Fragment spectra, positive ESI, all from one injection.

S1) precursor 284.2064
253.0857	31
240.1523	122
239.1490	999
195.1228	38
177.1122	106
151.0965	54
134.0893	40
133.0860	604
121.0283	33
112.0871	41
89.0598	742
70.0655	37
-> [M+NH4]+ of C12H26O6; best candidate, uncertain: 3,6,9,12,15-Pentaoxaheptadecan-1-ol, CCOCCOCCOCCOCCOCCO. Class: Organooxygen compounds. Elutes at 0.9 min.
Possible structures for C12H26O6 [M+NH4]+ (probability): 3,6,9,12,15-Pentaoxaheptadecan-1-ol, CCOCCOCCOCCOCCOCCO, p=0.55; none of these, p=0.45
Peak formulas, by exact mass: 239.1490: C10H23O6+ (C2H7N lost); 151.0965: C6H15O4+ (C6H15NO2 lost); 133.0860: C6H13O3+ (C6H17NO3 lost); 89.0598: C4H9O2+ (C8H21NO4 lost)

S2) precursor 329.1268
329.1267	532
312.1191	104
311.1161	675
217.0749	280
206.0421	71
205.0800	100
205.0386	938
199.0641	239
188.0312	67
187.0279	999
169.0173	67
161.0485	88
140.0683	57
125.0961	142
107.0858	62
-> Losses from the precursor: H2O to 311.1161. Fragments with one fitting formula: 107.0858 C8H11+. No formula scored well. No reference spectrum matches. Elutes at 0.9 min.

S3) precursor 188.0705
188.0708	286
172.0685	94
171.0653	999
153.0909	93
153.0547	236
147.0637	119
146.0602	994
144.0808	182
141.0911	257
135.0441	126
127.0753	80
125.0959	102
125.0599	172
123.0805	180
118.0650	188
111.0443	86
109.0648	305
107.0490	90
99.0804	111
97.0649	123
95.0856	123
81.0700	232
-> Ion formula probably C11H10NO2+. Elutes at 0.9 min.

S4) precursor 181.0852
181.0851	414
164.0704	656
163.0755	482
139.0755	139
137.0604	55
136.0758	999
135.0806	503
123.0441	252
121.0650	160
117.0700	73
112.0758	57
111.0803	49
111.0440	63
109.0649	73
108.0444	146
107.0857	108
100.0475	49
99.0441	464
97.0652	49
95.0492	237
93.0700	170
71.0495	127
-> Ion formula C10H13O3+; adduct and structure open. This scan alone may not settle the call. Elutes at 0.8 min.
Peak formulas, by exact mass: 181.0851: C10H13O3+ precursor; 163.0755: C10H11O2+ (H2O lost); 139.0755: C8H11O2+ (C2H2O lost); 137.0604: C8H9O2+ (C2H4O lost); 135.0806: C9H11O+ (CH2O2 lost); 123.0441: C7H7O2+ (C3H6O lost); 121.0650: C8H9O+ (C2H4O2 lost); 117.0700: C9H9+ (CH2O2 + H2O lost); 111.0803: C7H11O+ (C3H2O2 lost); 111.0440: C6H7O2+ (C4H6O lost); 109.0649: C7H9O+ (C3H4O2 lost); 107.0857: C8H11+ (C2H2O3 lost); 99.0441: C5H7O2+ (C5H6O lost); 97.0652: C6H9O+ (C4H4O2 lost); 95.0492: C6H7O+ (C4H6O2 lost); 93.0700: C7H9+ (C3H4O3 lost); 71.0495: C4H7O+ (C6H6O2 lost)

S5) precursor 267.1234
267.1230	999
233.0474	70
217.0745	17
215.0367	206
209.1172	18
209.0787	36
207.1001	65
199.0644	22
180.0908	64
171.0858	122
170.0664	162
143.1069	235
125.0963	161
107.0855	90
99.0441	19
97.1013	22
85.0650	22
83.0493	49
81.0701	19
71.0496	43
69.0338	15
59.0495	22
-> Ion formula probably C14H19O5+. This scan alone may not settle the call. Elutes at 0.9 min.

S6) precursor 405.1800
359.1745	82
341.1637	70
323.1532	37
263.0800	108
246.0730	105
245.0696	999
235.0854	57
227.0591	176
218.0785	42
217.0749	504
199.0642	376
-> Formula candidates: C16H29N4O6S+ (96% of fragment height). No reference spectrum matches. Elutes at 0.9 min.

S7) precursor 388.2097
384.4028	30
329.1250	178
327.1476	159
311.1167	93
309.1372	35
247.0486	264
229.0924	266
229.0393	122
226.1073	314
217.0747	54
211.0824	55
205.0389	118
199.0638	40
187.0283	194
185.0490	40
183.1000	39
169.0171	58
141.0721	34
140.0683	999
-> Ion formula probably C22H30NO5+. This scan alone may not settle the call. Elutes at 0.9 min.

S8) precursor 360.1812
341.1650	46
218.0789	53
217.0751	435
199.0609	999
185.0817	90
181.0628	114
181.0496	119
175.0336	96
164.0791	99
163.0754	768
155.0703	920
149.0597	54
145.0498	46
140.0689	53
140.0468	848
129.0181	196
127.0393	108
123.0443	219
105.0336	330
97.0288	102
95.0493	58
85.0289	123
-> Ion formula probably C20H26NO5+. Elutes at 0.9 min.
Possible structures for C20H22O5 [M+NH4]+ (probability): Di(propylene glycol) dibenzoate, CC(COCC(C)OC(=O)c1ccccc1)OC(=O)c1ccccc1, p=0.30; 2-(2-benzoyloxypropoxy)propyl benzoate, CC(COC(=O)c1ccccc1)OCC(C)OC(=O)c1ccccc1, p=0.10; 3-(3-benzoyloxypropoxy)propyl benzoate, O=C(OCCCOCCCOC(=O)c1ccccc1)c1ccccc1, p=0.09; 2-(1-benzoyloxypropan-2-yloxy)propyl benzoate, CC(COC(=O)c1ccccc1)OC(C)COC(=O)c1ccccc1, p=0.04; none of these, p=0.47
Peak formulas, by exact mass: 199.0609: C9H11O5+ (C11H15N lost); 185.0817: C9H13O4+ (C11H13NO lost); 181.0496: C9H9O4+ (C11H17NO lost); 163.0754: C10H11O2+ (C10H15NO3 lost); 155.0703: C8H11O3+; 149.0597: C9H9O2+; 145.0498: C6H9O4+; 140.0468: C7H8O3+•; 129.0181: C5H5O4+; 127.0393: C6H7O3+; 123.0443: C7H7O2+; 105.0336: C7H5O+; 97.0288: C5H5O2+; 95.0493: C6H7O+; 85.0289: C4H5O2+

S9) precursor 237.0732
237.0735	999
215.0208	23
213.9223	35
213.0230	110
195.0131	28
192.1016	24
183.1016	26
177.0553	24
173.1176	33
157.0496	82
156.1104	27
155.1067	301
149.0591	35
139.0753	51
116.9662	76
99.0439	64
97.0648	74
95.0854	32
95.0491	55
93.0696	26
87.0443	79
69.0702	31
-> Ion formula probably C10H14NaO5+. This scan alone may not settle the call. Elutes at 0.8 min.

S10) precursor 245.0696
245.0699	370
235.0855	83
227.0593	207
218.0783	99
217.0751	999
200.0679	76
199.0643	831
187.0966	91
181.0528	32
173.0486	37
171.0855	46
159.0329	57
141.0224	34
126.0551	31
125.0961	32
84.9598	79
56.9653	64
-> Likely metal adduct ion. Elutes at 0.9 min.

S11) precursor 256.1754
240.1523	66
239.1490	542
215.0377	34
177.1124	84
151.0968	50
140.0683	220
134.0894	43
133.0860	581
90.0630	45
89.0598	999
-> [M+NH4]+ of C10H22O6, probably pentaethylene glycol, OCCOCCOCCOCCOCCO. Class: Organooxygen compounds. Elutes at 0.9 min.
Possible structures for C10H22O6 [M+NH4]+ (probability): pentaethylene glycol, OCCOCCOCCOCCOCCO, p=0.81; none of these, p=0.19
Peak formulas, by exact mass: 239.1490: C10H23O6+ (NH3 lost); 177.1124: C8H17O4+ (*CCOCCOCCOCCO); 151.0968: C6H15O4+ (*OCCOCCOCCO); 133.0860: C6H13O3+ (*CCOCCOCCO); 89.0598: C4H9O2+ (*CCOCCO)

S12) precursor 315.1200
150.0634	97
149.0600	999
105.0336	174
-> Ion formula probably C16H20NaO5+. Possibly formed in the source. Elutes at 0.8 min.
Peak formulas, by exact mass: 149.0600: C9H9O2+ (C7H11NaO3 lost); 105.0336: C7H5O+

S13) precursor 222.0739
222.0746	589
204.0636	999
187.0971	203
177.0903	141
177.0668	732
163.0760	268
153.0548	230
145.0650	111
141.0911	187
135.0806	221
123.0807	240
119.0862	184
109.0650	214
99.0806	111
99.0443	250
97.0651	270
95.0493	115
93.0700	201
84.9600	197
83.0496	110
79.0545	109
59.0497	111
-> Likely formula C9H13NO4 ([M+Na]+, ion C9H13NNaO4+). This scan alone may not settle the call. Elutes at 0.8 min.
Peak formulas, by exact mass: 222.0746: C9H13NNaO4+ precursor; 204.0636: C9H11NNaO3+ (H2O lost); 153.0548: C8H9O3+ (CH4NNaO lost); 141.0911: C8H13O2+ (CNNaO2 lost); 135.0806: C9H11O+ (H2NNaO3 lost); 119.0862: C9H11+ (H2NNaO4 lost); 109.0650: C7H9O+ (C2H4NNaO3 lost); 99.0806: C6H11O+ (C3H2NNaO3 lost); 99.0443: C5H7O2+ (C4H6NNaO2 lost); 97.0651: C6H9O+ (C3H4NNaO3 lost); 95.0493: C6H7O+ (C3H6NNaO3 lost); 93.0700: C7H9+ (C2H4NNaO4 lost); 83.0496: C5H7O+ (C4H6NNaO3 lost); 79.0545: C6H7+ (C3H6NNaO4 lost); 59.0497: C3H7O+ (C6H6NNaO3 lost)

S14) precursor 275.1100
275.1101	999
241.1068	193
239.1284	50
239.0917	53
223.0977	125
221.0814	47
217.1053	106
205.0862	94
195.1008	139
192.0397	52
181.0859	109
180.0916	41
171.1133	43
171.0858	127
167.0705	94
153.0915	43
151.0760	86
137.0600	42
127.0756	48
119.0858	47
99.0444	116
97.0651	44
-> Likely calcium adduct ion: CaC10H23N2O2S+. Elutes at 1.0 min.

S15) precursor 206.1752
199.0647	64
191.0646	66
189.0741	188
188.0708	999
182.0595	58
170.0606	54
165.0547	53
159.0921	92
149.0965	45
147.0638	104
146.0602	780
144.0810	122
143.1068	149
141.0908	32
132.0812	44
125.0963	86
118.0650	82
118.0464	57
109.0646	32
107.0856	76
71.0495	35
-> Ion formula probably C10H24NO3+. This scan alone may not settle the call. Some main peaks are unassigned, so the spectrum may be mixed. Elutes at 0.9 min.

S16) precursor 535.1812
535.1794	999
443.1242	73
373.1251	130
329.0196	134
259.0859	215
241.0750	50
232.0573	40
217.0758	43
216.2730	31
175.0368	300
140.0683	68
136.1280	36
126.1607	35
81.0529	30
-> [M+H]+ of C25H25F3N4O6; best candidate, uncertain: O=[N+]([O-])c1cn2c(n1)OC(COc1ccc(N3CCC(OCc4ccc(OC(F)(F)F)cc4)CC3)cc1)C2. This scan alone may not settle the call. Elutes at 0.9 min.
Possible structures for C25H25F3N4O6 [M+H]+ (probability): O=[N+]([O-])c1cn2c(n1)OC(COc1ccc(N3CCC(OCc4ccc(OC(F)(F)F)cc4)CC3)cc1)C2, p=0.58; none of these, p=0.42
Peak formulas, by exact mass: 535.1794: C25H26F3N4O6+ precursor; 443.1242: C23H18F3N2O4+ (C2H8N2O2 lost); 140.0683: C5H9F3N+

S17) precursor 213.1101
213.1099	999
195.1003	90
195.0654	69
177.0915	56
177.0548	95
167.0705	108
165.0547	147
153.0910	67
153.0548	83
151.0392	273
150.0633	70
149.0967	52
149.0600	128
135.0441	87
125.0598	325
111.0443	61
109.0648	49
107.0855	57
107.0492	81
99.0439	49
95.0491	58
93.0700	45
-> Ion formula probably C9H18NaO4+. The call may need more than this one scan. Elutes at 0.9 min.

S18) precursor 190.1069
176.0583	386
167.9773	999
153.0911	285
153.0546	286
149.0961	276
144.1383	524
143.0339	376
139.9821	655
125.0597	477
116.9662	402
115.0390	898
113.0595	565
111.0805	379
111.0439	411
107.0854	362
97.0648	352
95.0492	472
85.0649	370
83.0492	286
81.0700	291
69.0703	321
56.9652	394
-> Likely formula C8H12O4 ([M+NH4]+, ion C8H16NO4+). Elutes at 0.7 min.
Peak formulas, by exact mass: 125.0597: C7H9O2+ (CH7NO2 lost); 115.0390: C5H7O3+ (C3H9NO lost); 113.0595: C6H9O2+ (C2H7NO2 lost); 111.0805: C7H11O+ (CH5NO3 lost); 111.0439: C6H7O2+ (C2H9NO2 lost); 97.0648: C6H9O+ (C2H7NO3 lost); 95.0492: C6H7O+ (C2H9NO3 lost); 85.0649: C5H9O+ (C3H7NO3 lost); 83.0492: C5H7O+ (C3H9NO3 lost); 81.0700: C6H9+ (C2H7NO4 lost); 69.0703: C5H9+ (C3H7NO4 lost)

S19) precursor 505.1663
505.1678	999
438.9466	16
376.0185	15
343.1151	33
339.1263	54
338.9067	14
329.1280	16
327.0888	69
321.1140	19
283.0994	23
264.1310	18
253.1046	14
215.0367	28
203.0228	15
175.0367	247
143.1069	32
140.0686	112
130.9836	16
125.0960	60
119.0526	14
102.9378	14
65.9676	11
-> Likely formula C23H30O11 ([M+Na]+, ion C23H30NaO11+). This scan alone may not settle the call. Elutes at 0.9 min.
Possible structures for C23H30O11 [M+Na]+ (probability): COc1cc(C(CO)C(O)c2ccc(OC3OC(CO)C(O)C(O)C3O)c(OC)c2)ccc1O, p=0.11; none of these, p=0.89
Peak formulas, by exact mass: 505.1678: C23H30NaO11+ precursor; 343.1151: C17H20NaO6+ (C6H10O5 lost); 339.1263: C11H24NaO10+ (C12H6O lost); 327.0888: C9H20NaO11+ (C14H10 lost); 253.1046: C11H18NaO5+; 175.0367: C8H8NaO3+; 143.1069: C8H15O2+

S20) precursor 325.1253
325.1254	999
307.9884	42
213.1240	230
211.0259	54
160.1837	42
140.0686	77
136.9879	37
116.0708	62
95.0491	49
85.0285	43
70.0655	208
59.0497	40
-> Fragments with one fitting formula: 116.0708 C5H10NO2+, 85.0285 C4H5O2+, 70.0655 C4H8N+, 59.0497 C3H7O+. No formula scored well. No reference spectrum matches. Elutes at 0.8 min.

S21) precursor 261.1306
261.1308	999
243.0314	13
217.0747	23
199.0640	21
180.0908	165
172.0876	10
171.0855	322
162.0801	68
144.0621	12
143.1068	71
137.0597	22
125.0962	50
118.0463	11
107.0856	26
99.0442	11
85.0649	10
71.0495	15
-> Ion formula C10H22NaO6+; adduct and structure open. This ion alone may not settle the call. Elutes at 0.9 min.

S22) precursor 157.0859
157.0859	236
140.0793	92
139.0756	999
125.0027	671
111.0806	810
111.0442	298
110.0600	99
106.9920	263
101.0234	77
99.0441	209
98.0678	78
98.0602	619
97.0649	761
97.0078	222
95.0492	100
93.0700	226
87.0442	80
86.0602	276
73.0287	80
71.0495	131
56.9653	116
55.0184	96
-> Likely formula C8H12O3 ([M+H]+, ion C8H13O3+). Elutes at 0.8 min.
Possible structures for C8H12O3 [M+H]+ (probability): 6-(2-oxopropyl)oxan-2-one, CC(=O)CC1CCCC(=O)O1, p=0.14; 5-butanoyloxolan-2-one, CCCC(=O)C1CCC(=O)O1, p=0.08; 3-(3-oxobutyl)oxolan-2-one, CC(=O)CCC1CCOC1=O, p=0.04; none of these, p=0.74
Peak formulas, by exact mass: 157.0859: C8H13O3+ precursor; 139.0756: C8H11O2+ (H2O lost); 111.0806: C7H11O+ (CH2O2 lost); 111.0442: C6H7O2+ (C2H6O lost); 101.0234: C4H5O3+ (C4H8 lost); 99.0441: C5H7O2+ (C3H6O lost); 97.0649: C6H9O+ (C2H4O2 lost); 95.0492: C6H7O+ (C2H6O2 lost); 93.0700: C7H9+ (CH2O2 + H2O lost); 87.0442: C4H7O2+ (C4H6O lost); 73.0287: C3H5O2+ (C5H8O lost); 71.0495: C4H7O+ (C4H6O2 lost); 55.0184: C3H3O+ (C5H10O2 lost)

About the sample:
Sample origin: Homo sapiens
Instrument: Q Exactive
Time: day 9
Material: oral cavity swab
Extract: ethanol-water (9:1)
Method: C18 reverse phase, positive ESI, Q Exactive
Keywords: SEED, untargeted metabolomics, fecal
MassIVE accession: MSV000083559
